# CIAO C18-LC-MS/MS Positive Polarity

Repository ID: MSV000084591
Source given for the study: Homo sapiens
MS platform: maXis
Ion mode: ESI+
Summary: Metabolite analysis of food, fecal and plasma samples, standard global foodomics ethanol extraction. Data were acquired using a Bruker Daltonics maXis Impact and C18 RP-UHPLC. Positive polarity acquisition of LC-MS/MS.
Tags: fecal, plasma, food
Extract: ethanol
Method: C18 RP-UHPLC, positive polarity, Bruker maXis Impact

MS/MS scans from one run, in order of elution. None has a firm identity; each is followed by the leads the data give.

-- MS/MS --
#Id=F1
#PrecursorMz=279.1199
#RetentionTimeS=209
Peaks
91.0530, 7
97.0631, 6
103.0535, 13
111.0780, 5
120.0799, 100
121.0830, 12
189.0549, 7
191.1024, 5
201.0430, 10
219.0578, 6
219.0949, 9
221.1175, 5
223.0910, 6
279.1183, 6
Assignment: Low-mass fragments fit 120.0799 C8H10N+, 103.0535 C8H7+, 91.0530 C7H7+. Possible markers: 120.0799 (phenylalanine immonium). No formula scored well. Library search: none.

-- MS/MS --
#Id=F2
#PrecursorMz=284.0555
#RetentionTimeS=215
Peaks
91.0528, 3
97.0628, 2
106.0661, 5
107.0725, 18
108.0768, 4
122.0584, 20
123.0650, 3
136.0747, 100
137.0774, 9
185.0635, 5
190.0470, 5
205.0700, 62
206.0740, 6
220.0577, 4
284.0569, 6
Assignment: [M+H]+ of C10H12F3NO3S; best candidate, uncertain: Cc1c(OCC(F)(F)F)ccnc1CS(C)(=O)=O. (p = 0.54).
Fragment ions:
106.0661 C4H9FNO+
122.0584 C7H8NO+
136.0747 C8H10NO+
205.0700 C9H10F3NO+•
220.0577 C9H12F2NOS+ (CHFO2 lost)
284.0569 C10H13F3NO3S+ precursor
Chance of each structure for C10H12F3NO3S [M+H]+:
Cc1c(OCC(F)(F)F)ccnc1CS(C)(=O)=O, p=54%
Cc1c(OCC(F)(F)F)ccnc1CS(=O)CO, p=8%
none of these, p=38%

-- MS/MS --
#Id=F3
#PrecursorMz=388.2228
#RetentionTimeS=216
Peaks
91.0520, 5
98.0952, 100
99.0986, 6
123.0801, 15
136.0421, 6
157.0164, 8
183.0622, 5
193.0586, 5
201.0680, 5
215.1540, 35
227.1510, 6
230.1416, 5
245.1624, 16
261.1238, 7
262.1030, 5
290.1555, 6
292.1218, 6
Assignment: Low-mass fragments fit 98.0952 C6H12N+. No formula scored well. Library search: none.

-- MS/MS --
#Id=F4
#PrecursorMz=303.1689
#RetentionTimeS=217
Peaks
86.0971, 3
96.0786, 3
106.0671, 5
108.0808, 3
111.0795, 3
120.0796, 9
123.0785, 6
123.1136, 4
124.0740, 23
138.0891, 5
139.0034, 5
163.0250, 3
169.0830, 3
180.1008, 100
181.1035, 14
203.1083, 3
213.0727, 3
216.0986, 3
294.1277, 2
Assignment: Low-mass fragments fit 120.0796 C8H10N+. Candidate ion formulas, none certain: C17H23N2O3+ 0.11. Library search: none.

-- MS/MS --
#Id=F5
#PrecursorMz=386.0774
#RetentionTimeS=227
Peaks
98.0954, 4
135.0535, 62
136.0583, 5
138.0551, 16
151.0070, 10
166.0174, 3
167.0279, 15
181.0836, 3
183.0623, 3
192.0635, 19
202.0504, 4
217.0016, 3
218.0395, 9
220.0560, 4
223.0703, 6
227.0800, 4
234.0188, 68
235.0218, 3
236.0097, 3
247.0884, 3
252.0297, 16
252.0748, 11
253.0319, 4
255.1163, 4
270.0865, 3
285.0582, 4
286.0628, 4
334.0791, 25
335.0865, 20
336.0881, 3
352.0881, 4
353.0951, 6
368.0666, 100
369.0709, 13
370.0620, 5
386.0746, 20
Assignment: Likely formula C16H14F3N3O3S ([M+H]+, ion C16H15F3N3O3S+).

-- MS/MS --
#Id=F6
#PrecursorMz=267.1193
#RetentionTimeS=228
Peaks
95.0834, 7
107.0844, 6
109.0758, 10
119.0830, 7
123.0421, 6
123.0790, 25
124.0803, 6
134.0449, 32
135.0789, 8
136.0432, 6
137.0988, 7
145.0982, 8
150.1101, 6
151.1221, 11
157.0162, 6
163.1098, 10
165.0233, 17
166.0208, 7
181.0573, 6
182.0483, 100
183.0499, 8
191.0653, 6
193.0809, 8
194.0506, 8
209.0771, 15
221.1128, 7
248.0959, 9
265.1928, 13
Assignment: Low-mass fragments fit 151.1221 C9H15N2+, 134.0449 C5H4N5+, 107.0844 C8H11+. No formula scored well. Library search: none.

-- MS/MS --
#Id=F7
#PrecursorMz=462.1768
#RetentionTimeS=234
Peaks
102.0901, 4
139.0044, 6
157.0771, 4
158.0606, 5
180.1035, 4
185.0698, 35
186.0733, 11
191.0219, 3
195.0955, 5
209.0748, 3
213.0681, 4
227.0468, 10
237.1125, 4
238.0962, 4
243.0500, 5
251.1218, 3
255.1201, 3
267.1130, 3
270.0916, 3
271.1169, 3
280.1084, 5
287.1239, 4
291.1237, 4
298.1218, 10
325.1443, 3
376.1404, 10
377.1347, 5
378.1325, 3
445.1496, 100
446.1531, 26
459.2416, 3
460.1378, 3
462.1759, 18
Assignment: Likely formula C24H23N5O5 ([M+H]+, ion C24H24N5O5+).

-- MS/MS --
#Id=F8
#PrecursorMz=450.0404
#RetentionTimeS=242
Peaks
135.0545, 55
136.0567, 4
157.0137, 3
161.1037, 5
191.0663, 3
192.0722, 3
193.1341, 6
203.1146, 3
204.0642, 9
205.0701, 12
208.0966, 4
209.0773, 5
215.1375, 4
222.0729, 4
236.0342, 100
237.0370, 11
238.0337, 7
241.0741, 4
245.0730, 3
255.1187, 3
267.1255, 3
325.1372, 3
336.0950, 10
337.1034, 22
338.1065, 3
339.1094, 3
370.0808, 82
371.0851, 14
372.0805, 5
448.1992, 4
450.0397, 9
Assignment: Tentatively Cc1c(OCC(F)(F)F)ccnc1CSc1nc2ccc(OS(=O)(=O)O)cc2[nH]1 or a related isomer (C16H14F3N3O5S2, [M+H]+). (p = 0.52).
Fragment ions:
205.0701 C9H10F3NO+•
370.0808 C16H15F3N3O2S+ (SO3 lost)
450.0397 C16H15F3N3O5S2+ precursor
Chance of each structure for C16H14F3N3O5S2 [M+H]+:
Cc1c(OCC(F)(F)F)ccnc1CSc1nc2ccc(OS(=O)(=O)O)cc2[nH]1, p=39%
Cc1c(OCC(F)(F)F)ccnc1CSc1nc2c(OS(=O)(=O)O)cccc2[nH]1, p=29%
none of these, p=32%

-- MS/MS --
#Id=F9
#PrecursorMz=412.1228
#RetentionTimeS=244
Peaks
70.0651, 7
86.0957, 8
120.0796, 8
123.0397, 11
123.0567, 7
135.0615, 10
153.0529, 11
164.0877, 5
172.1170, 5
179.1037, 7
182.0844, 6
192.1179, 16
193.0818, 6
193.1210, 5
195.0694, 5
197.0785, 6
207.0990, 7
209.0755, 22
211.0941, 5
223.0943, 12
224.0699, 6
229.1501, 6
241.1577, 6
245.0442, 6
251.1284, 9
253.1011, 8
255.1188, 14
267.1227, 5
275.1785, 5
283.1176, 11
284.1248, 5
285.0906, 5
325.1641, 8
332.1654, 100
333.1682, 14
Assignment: Ion formula C19H23FNO6S+; adduct and structure open. This scan alone may not settle the call.

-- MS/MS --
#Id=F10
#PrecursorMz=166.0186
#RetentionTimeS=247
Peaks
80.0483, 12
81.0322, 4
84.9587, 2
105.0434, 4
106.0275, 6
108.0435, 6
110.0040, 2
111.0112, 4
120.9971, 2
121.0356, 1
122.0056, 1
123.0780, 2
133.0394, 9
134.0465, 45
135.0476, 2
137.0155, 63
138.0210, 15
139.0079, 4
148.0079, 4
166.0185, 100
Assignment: Low-mass fragments fit 105.0434 C6H5N2+. No formula scored well. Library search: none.

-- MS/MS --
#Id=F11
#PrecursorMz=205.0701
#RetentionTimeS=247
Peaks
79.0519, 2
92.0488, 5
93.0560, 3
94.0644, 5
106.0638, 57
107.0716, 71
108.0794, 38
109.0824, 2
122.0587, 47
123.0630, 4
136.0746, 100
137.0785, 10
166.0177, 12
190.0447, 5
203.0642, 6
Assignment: Low-mass fragments fit 136.0746 C8H10NO+, 106.0638 C7H8N+. Possible markers: 136.0746 (tyrosine immonium). No formula scored well. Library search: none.

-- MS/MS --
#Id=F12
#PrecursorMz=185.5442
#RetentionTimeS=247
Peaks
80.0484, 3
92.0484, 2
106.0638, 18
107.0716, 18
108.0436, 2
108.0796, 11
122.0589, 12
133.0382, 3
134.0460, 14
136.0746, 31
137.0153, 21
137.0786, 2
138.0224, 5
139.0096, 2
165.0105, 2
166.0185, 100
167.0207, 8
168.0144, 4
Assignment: No formula scored well. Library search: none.

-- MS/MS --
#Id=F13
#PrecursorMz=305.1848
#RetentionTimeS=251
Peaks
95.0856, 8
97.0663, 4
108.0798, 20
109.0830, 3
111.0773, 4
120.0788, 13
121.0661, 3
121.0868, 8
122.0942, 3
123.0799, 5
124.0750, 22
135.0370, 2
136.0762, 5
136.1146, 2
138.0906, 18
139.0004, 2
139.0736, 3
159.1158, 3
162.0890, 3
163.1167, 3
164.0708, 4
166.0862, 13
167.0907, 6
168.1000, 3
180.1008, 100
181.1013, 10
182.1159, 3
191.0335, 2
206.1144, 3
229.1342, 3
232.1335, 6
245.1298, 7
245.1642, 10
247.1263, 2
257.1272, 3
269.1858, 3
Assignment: Ion formula probably C17H25N2O3+. The call may need more than this one scan. (p = 0.70).
Fragment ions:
95.0856 C7H11+
108.0798 C7H10N+
124.0750 C7H10NO+
138.0906 C8H12NO+
180.1008 C10H14NO2+
Chance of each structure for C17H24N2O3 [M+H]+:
CC(NC(Cc1ccccc1)C(=O)O)C(=O)NC1CCCC1 (in silico), p=11%
none of these, p=89%

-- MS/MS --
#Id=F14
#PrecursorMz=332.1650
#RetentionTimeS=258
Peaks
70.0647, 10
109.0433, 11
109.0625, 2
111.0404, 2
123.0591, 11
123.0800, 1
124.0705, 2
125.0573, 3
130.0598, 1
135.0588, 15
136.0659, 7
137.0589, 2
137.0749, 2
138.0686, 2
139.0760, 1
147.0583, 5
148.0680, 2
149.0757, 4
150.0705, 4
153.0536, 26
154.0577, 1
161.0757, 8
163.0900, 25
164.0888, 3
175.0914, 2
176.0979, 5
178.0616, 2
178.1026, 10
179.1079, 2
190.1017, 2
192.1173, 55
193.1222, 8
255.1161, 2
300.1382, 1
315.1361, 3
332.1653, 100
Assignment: Low-mass fragments fit 70.0647 C4H8N+. Possible markers: 70.0647 (proline immonium). No formula scored well. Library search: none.

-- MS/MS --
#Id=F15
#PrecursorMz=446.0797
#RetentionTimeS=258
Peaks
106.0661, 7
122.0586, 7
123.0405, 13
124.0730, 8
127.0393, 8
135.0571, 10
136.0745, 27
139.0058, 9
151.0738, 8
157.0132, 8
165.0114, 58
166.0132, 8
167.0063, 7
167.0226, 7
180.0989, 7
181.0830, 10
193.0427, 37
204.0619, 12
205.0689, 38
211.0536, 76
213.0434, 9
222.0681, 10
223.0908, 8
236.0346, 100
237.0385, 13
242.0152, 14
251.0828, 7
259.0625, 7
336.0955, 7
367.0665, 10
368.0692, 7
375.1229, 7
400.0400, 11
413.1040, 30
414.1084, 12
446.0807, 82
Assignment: Low-mass fragments fit 136.0745 C8H10NO+. Possible markers: 136.0745 (tyrosine immonium). No formula scored well. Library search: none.

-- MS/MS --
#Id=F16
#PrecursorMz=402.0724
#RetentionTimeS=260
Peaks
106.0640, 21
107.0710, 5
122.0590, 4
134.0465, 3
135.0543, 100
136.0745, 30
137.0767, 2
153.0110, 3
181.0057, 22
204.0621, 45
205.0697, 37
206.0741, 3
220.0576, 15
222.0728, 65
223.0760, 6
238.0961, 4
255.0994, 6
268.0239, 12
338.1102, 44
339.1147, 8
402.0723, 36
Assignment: [M+H]+ of C16H14F3N3O4S, probably Cc1c(OCC(F)(F)F)ccnc1CS(=O)(=O)c1nc2ccc(O)cc2[nH]1. (p = 0.71).
Fragment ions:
106.0640 C7H8N+
135.0543 C7H7N2O+ (piece *c1nc2ccc(O)cc2[nH]1)
136.0745 C8H10NO+
204.0621 C9H9F3NO+ (piece *Cc1nccc(OCC(F)(F)F)c1C)
205.0697 C9H10F3NO+•
220.0576 C12H11FNS+
268.0239 C9H9F3NO3S+ (piece *S(=O)(=O)Cc1nccc(OCC(F)(F)F)c1C)
402.0723 C16H15F3N3O4S+ precursor
Chance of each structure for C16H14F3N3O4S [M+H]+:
Cc1c(OCC(F)(F)F)ccnc1CS(=O)(=O)c1nc2ccc(O)cc2[nH]1, p=71%
Cc1c(OCC(F)(F)F)cc[n+]([O-])c1CS(=O)(=O)c1nc2ccccc2[nH]1, p=4%
none of these, p=25%
